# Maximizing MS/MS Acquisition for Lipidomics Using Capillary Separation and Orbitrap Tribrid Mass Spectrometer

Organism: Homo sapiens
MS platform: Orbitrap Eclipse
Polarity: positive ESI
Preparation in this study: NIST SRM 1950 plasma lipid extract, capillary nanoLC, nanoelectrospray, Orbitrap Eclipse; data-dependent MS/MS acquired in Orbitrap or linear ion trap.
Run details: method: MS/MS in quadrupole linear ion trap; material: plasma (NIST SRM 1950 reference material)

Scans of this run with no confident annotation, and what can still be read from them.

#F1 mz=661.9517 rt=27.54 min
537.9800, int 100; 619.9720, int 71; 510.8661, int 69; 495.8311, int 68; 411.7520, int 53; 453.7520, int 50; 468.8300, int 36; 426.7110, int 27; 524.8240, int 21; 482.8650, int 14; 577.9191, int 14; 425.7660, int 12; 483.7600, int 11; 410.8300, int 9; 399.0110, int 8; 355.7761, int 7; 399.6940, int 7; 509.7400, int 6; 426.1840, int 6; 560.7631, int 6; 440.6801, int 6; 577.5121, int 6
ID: Likely inorganic or metal-containing ion.

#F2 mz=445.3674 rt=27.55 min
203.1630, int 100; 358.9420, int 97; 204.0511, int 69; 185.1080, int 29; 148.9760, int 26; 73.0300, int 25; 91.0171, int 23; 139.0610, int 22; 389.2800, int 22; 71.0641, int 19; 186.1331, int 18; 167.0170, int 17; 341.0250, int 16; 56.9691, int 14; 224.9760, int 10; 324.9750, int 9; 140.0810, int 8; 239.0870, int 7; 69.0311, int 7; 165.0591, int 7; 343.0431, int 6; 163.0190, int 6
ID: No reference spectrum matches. Formula: undetermined.

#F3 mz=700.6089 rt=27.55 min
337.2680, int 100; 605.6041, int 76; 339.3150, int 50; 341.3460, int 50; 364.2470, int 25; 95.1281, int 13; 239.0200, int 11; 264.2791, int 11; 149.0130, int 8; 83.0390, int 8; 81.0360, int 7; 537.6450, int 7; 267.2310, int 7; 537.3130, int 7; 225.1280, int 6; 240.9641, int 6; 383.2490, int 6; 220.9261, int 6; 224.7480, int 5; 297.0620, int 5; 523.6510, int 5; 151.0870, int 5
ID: Ion formula probably C41H82NO7+. A better scan would help confirm this.

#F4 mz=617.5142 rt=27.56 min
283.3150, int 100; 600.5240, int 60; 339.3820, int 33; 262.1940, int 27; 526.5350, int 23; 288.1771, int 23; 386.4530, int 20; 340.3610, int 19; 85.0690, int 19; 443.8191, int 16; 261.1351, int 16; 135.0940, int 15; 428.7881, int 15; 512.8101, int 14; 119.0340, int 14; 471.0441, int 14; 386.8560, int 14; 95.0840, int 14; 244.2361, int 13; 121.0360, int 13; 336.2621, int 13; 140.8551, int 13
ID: Ion formula probably C39H69O5+. Some main peaks are unassigned, so the spectrum may be mixed.

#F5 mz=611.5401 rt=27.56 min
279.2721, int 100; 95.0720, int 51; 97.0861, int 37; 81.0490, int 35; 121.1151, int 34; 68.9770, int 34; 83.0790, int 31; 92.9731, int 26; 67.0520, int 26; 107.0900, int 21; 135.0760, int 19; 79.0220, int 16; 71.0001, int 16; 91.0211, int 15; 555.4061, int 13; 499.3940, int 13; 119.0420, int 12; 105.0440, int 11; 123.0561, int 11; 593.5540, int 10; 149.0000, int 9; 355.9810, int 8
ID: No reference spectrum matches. Formula: undetermined.

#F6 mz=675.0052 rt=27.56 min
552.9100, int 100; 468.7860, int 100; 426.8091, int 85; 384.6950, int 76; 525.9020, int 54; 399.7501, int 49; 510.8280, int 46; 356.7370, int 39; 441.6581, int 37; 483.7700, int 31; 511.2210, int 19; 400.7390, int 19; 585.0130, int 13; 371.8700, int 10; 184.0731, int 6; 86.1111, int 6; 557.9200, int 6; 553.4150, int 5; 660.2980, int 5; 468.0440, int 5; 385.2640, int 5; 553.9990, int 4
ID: Likely inorganic or metal-containing ion.

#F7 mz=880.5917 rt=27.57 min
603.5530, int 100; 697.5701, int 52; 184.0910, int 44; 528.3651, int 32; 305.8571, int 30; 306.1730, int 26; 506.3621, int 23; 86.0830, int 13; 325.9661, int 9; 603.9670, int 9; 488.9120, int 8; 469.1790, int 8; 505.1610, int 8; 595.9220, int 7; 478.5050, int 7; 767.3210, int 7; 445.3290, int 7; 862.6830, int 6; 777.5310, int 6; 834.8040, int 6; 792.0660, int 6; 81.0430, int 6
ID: Fragments: 697.5701 C38H82O8P+, 603.5530 C36H75O6+. Ion formula probably C45H87NO13P+. Likely class: Glycerophospholipids.

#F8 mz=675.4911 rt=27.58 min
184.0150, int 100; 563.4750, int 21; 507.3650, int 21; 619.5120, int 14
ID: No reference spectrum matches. Formula candidates: C37H68N2NaO7+ 0.11.

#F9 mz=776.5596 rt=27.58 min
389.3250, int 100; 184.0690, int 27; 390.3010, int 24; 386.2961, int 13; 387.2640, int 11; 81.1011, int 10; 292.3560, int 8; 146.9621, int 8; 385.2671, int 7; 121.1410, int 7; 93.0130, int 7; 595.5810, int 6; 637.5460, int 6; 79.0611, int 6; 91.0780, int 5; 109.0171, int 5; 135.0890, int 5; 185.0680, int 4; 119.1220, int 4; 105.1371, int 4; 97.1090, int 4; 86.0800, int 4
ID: Peaks explained: 595.5810 C42H75O+, 387.2640 C21H40O4P+. Ion formula probably C45H79NO7P+.

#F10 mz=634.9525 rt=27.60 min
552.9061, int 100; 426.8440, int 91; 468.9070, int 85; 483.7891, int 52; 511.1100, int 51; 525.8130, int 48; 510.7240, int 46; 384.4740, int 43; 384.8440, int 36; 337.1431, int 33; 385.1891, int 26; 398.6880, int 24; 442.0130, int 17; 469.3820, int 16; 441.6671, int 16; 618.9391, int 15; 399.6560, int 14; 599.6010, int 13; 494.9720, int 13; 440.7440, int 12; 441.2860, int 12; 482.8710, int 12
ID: Likely inorganic or metal-containing ion.

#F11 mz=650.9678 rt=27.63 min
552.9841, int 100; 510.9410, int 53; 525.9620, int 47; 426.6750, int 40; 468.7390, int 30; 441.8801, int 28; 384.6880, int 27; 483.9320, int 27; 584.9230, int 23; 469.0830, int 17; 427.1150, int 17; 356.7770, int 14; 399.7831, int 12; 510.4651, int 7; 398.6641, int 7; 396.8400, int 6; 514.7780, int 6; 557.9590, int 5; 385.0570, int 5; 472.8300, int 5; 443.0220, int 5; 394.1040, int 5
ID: Likely inorganic or metal-containing ion.

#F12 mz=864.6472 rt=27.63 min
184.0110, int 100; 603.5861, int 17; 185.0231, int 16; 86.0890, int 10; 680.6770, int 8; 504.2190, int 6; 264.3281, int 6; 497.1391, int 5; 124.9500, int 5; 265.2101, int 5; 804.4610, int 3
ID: Ion formula probably C50H91NO8P+. Some main peaks are unassigned, so the spectrum may be mixed.

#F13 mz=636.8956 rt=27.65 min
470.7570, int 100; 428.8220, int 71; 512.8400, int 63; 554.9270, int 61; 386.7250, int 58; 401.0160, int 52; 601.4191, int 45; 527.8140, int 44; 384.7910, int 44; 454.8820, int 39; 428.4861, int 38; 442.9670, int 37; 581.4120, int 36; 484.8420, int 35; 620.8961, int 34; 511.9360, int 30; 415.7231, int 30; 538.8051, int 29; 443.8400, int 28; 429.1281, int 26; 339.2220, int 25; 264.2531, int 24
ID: Likely inorganic or metal-containing ion.

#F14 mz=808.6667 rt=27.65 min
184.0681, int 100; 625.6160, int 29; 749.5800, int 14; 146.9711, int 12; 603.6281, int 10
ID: Ion formula probably C48H90NO8+. Some main peaks are unassigned, so the spectrum may be mixed.

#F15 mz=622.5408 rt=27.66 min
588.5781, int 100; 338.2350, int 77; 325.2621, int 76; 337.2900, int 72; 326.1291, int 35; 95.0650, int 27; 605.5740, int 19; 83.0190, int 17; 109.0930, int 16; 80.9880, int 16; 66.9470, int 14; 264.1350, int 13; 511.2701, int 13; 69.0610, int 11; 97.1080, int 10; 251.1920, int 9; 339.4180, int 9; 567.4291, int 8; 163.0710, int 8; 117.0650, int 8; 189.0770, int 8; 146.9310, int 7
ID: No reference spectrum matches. Formula: undetermined.

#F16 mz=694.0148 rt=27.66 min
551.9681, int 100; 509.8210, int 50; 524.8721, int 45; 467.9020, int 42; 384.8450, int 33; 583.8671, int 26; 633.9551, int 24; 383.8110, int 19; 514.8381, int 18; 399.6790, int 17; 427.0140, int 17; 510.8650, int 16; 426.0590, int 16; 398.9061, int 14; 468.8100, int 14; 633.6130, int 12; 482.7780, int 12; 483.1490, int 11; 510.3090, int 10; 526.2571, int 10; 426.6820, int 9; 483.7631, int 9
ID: Likely inorganic or metal-containing ion.

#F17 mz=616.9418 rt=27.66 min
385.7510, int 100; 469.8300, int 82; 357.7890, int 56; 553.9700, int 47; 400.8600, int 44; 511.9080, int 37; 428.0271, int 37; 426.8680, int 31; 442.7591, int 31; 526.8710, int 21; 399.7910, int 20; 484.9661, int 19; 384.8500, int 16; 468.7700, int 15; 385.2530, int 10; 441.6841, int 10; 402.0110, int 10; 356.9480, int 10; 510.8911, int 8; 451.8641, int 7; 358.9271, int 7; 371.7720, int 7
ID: Likely inorganic or metal-containing ion.

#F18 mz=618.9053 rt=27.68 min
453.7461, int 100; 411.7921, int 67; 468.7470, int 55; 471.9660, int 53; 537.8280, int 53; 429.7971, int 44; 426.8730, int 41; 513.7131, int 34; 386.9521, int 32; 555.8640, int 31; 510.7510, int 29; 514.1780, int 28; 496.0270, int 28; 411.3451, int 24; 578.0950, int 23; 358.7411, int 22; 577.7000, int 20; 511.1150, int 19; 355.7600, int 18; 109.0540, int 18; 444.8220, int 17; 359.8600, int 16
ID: Likely inorganic or metal-containing ion.

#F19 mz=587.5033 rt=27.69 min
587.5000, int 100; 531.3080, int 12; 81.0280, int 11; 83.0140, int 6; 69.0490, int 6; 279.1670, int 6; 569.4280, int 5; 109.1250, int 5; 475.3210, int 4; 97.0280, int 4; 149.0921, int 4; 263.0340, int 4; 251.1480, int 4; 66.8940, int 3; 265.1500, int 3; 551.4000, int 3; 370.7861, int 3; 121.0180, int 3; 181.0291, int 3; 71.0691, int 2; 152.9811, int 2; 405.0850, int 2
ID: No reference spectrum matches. Formula: undetermined.

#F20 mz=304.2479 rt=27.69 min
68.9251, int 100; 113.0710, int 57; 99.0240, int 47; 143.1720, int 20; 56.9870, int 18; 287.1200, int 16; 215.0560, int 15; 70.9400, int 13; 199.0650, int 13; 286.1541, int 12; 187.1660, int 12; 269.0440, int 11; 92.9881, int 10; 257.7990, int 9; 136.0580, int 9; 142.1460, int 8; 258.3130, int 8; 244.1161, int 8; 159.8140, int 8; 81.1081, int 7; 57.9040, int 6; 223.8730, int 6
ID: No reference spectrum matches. Formula: undetermined.

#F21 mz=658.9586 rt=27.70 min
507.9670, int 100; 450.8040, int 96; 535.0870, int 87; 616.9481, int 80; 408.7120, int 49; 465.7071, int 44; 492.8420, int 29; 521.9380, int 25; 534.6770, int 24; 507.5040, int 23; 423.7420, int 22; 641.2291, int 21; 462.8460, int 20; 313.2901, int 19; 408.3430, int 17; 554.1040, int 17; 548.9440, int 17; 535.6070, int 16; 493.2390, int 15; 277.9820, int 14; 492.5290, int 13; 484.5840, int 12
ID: Likely inorganic or metal-containing ion.

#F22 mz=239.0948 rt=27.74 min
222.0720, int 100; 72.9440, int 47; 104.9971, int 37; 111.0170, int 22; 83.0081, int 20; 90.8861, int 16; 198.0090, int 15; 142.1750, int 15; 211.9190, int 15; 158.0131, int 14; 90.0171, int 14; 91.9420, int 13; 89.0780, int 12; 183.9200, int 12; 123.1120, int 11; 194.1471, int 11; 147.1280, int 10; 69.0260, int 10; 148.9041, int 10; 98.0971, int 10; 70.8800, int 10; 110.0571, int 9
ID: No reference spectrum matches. Formula: undetermined.
